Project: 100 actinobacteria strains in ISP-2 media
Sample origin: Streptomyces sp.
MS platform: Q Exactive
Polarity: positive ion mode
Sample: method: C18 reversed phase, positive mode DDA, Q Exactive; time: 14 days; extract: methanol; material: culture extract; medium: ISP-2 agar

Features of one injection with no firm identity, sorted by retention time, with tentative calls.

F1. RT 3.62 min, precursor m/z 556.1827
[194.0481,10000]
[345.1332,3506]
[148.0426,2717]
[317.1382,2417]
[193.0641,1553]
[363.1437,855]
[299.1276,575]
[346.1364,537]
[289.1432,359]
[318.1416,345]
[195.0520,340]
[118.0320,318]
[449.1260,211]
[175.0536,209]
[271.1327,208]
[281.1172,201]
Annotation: Tentative formulas, best first: C29H34NO6S2+ 0.25. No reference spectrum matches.

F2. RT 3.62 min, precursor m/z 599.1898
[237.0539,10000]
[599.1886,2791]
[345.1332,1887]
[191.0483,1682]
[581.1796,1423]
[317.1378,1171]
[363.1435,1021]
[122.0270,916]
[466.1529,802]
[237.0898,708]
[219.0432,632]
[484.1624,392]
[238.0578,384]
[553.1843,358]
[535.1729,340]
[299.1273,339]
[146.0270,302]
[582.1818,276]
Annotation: Mass differences fit H2O to 581.1796. Tentative formulas, best first: C29H31N2O12+ 0.23; C26H35N2O12S+ 0.08. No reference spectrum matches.

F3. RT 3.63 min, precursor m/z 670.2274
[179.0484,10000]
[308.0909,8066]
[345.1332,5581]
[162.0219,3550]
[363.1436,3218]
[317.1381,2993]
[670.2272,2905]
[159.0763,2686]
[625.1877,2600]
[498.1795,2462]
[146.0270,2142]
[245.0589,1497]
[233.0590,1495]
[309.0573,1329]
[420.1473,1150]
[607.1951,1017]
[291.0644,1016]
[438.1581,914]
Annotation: Ion formula probably C29H40N3O13S+. Class: Carboxylic acids and derivatives.
Peak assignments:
- 146.0270 = C5H8NO2S+
- 159.0763 = C6H11N2O3+
- 162.0219 = C5H8NO3S+
- 438.1581 = C21H28NO7S+
- 498.1795 = C23H32NO9S+
- 607.1951 = C28H35N2O11S+ loss of CH5NO2
- 670.2272 = C29H40N3O13S+ precursor

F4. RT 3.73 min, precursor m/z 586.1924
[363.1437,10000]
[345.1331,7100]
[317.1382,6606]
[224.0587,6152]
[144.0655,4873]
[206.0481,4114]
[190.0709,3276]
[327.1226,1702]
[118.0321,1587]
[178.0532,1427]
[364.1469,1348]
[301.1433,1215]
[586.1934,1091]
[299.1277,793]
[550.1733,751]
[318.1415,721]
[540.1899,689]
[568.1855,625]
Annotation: Small ions: 144.0655 C6H10NO3+. Formula: undetermined. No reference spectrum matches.

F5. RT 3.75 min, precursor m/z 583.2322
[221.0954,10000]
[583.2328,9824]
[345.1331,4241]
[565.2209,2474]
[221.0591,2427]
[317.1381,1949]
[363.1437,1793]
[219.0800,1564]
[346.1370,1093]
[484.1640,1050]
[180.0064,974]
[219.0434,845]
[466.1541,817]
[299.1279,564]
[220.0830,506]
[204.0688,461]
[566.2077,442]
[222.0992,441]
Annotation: Mass differences fit H2O to 565.2209. Tentative formulas, best first: C34H32N4NaO4+ 0.22. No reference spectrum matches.

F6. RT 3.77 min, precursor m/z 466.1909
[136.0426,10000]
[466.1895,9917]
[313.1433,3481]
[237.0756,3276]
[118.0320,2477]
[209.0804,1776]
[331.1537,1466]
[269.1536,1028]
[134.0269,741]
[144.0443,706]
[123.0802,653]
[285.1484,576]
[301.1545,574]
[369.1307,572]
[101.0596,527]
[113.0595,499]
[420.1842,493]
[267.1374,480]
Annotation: Tentative formulas, best first: C23H32NO7S+ 0.11. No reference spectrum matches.

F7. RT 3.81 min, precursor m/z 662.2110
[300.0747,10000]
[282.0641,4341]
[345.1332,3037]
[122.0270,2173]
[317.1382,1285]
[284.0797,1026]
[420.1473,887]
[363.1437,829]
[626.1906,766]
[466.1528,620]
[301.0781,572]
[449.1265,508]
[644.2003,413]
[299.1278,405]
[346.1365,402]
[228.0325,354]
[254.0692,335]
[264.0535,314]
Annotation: Tentative formulas, best first: C28H40NO15S+ 0.12. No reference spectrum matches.

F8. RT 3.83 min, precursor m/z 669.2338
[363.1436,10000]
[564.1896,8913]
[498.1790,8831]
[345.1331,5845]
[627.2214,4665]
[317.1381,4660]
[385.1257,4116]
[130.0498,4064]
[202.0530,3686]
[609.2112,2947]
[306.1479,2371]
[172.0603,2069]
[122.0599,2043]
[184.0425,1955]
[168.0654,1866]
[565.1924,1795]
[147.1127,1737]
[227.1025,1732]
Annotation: Mass differences fit C2H2O to 627.2214, C2H4O2 to 609.2112. Small ions: 147.1127 C6H15N2O2+, 130.0498 C5H8NO3+. Formula: undetermined. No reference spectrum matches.

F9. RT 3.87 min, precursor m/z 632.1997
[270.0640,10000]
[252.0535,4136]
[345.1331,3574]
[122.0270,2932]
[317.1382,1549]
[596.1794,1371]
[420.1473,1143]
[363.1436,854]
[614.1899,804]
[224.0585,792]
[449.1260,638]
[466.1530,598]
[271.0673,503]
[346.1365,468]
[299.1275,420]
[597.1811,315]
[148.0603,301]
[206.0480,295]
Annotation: Mass differences fit 2 H2O to 596.1794. Tentative formulas, best first: C27H38NO14S+ 0.08. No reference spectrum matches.

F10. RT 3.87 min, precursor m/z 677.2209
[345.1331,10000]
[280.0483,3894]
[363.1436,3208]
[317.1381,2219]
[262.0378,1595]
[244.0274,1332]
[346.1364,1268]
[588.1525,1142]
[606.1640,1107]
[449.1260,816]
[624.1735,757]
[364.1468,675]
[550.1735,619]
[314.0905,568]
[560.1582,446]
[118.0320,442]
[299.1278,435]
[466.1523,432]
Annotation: Tentative formulas, best first: C31H37N2O15+ 0.09. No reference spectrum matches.

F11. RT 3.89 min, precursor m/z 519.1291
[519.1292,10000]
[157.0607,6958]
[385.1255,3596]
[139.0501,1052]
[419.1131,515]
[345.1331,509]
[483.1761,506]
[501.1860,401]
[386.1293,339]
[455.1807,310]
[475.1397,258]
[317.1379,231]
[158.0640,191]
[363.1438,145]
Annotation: Small ions: 157.0607 C6H9N2O3+, 139.0501 C6H7N2O2+. Formula: undetermined. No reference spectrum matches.

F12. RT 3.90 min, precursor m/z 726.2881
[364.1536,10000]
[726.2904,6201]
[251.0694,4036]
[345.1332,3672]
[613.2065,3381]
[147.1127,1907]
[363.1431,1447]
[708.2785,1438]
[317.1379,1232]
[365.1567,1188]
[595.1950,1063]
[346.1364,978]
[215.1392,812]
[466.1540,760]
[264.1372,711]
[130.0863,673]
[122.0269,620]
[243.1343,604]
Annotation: Mass differences fit H2O to 708.2785. Small ions: 147.1127 C6H15N2O2+, 130.0863 C6H12NO2+. Tentative formulas, best first: C36H44N3O13+ 0.10. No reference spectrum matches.

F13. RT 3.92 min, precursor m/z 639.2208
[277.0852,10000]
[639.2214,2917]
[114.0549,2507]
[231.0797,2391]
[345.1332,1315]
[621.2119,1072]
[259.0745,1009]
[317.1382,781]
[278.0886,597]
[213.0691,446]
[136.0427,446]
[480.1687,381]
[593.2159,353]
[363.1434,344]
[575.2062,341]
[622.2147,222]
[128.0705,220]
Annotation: Mass differences fit H2O to 621.2119. Tentative formulas, best first: C29H36FN2O13+ 0.67; C25H39N2O17+ 0.31. The first would be C29H35FN2O13 as [M+H]+. Under C29H36FN2O13+: fragment formulas: 621.2119 C29H34FN2O12+, 277.0852 C18H13O3+, 259.0745 C18H11O2+, 231.0797 C17H11O+, 213.0691 C17H9+, 114.0549 C5H8NO2+. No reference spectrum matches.

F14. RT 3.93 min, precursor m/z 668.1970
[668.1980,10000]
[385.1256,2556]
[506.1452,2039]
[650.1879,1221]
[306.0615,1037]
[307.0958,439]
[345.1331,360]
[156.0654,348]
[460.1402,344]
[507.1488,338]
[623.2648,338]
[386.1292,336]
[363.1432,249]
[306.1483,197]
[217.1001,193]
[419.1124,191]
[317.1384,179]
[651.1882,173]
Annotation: Mass differences fit H2O to 650.1879, C6H10O5 to 506.1452. Formula: undetermined. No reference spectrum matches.

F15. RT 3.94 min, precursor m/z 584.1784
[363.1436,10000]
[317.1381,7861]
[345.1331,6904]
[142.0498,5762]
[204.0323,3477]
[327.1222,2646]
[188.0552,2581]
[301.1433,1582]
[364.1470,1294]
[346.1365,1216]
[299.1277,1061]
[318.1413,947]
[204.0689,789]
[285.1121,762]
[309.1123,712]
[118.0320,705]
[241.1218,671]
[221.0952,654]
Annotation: Small ions: 142.0498 C6H8NO3+. Formula: undetermined. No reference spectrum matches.

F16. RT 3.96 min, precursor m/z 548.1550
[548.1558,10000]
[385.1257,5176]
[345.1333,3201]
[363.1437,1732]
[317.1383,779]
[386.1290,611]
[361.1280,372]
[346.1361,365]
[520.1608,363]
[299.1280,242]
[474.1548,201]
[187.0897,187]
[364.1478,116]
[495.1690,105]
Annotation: Ion C24H31NNaO10S+, likely [M+Na]+ of C24H31NO10S; structure open. Class: Carboxylic acids and derivatives. Another ion of the same compound would help confirm this.
Peak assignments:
- 385.1257 = C19H22NaO7+
- 520.1608 = C23H31NNaO9S+ loss of CO
- 548.1558 = C24H31NNaO10S+ precursor

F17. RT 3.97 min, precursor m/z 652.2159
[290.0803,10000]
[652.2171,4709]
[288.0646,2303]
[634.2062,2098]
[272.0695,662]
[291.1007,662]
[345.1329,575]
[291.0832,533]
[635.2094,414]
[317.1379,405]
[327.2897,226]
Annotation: Mass differences fit H2O to 634.2062. Tentative formulas, best first: C35H35NNaO10+ 0.58. The first would be C35H35NO10 as [M+Na]+. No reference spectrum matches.

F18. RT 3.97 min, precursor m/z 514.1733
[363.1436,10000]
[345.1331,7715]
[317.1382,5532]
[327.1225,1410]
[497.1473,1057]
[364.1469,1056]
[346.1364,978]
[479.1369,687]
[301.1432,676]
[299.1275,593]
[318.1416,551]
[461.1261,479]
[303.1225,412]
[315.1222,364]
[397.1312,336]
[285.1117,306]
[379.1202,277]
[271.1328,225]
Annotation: Reads as metal adduct ion.

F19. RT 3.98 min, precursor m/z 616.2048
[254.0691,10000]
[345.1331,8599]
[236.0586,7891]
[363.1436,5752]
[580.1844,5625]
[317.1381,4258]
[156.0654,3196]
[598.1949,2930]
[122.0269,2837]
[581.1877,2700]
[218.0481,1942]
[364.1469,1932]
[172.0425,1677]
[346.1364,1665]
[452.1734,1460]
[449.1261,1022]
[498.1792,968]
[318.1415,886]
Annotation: Mass differences fit H2O to 598.1949, 2 H2O to 580.1844. Tentative formulas, best first: C37H28F2N3O4+ 0.33; C34H29F3N3O5+ 0.33. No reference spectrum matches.

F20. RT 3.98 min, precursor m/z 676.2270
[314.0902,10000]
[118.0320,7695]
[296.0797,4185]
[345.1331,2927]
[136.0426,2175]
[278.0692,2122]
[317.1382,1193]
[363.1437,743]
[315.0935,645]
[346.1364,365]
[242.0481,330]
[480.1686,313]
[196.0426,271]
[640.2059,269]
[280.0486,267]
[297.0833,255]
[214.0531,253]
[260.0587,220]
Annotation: Tentative formulas, best first: C29H42NO15S+ 0.09. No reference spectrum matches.

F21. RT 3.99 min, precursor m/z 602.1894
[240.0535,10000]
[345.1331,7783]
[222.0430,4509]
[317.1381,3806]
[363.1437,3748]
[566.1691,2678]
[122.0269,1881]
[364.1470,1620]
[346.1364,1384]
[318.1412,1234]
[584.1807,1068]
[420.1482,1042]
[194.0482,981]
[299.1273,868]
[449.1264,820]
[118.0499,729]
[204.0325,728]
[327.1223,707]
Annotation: Mass differences fit H2O to 584.1807, 2 H2O to 566.1691. Small ions: 118.0499 C4H8NO3+. Formula: undetermined. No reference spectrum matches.

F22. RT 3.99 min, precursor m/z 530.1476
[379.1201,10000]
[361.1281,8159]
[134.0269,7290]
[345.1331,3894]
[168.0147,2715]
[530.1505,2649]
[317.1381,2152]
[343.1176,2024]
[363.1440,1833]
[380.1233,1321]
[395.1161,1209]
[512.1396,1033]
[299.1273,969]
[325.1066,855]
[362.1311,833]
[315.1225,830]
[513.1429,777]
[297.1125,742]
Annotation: Tentative formulas, best first: C26H28NO9S+ 0.43. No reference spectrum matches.

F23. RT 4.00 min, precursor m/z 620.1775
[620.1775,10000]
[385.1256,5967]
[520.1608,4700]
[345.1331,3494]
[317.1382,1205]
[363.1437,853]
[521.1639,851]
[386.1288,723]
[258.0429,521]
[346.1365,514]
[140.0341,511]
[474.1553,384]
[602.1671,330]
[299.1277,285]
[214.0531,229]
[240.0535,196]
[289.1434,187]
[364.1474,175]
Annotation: Tentative formulas, best first: C33H34NO7S2+ 0.51. The first would be C33H33NO7S2 as [M+H]+. Under C33H34NO7S2+: peaks explained: 602.1671 C33H32NO6S2+, 520.1608 C29H30NO4S2+, 385.1256 C25H21O2S+, 299.1277 C18H19O4+, 258.0429 C10H12NO5S+, 140.0341 C6H6NO3+. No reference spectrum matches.

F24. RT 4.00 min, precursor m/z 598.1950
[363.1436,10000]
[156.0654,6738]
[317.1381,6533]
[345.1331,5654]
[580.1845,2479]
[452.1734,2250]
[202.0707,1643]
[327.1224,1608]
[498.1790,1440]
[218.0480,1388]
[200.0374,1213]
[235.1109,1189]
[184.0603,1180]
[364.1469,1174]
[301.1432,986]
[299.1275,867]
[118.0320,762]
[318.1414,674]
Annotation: Mass differences fit H2O to 580.1845. Tentative formulas, best first: C27H36NO12S+ 0.16. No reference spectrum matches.

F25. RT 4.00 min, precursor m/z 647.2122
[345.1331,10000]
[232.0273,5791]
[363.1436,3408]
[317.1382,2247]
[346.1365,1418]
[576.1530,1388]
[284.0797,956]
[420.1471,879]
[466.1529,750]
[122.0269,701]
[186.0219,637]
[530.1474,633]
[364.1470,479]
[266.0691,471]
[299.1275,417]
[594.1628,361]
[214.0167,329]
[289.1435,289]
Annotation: Tentative formulas, best first: C27H39N2O14S+ 0.41. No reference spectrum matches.
